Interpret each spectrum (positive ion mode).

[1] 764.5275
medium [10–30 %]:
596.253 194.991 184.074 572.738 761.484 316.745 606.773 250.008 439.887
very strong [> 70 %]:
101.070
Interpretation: Tentative composition C43H75NO8P+. This scan alone may not settle the call. Much of the strong signal is not assigned to this ion. It comes off at 6.3 min.

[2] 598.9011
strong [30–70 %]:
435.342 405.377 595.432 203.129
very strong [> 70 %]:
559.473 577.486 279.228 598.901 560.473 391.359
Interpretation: No formula scored well. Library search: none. It comes off at 5.8 min.

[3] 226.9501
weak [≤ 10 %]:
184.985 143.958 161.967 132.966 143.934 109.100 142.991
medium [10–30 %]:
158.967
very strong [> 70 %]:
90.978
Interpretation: Reads as salt cluster ion (C3H3O6Na4+). This scan alone may not settle the call. Confidence 0.95. It comes off at 7.5 min.

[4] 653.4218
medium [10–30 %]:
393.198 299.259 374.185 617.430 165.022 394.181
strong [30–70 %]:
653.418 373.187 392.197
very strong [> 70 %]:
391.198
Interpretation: No formula scored well. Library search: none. It comes off at 6.0 min.

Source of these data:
Species: Homo sapiens
Mass spectrometer: maXis
Study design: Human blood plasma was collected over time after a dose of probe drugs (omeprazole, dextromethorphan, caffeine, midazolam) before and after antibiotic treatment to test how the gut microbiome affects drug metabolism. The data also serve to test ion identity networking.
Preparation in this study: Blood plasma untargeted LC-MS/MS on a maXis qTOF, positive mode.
Material: blood plasma
Time: 120 min after dosing
Clinical group: after antibiotics
Method: LC-MS/MS positive mode maXis
Treatment: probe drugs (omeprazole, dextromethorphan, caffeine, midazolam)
Title: INN - Drug Metabolism Blood
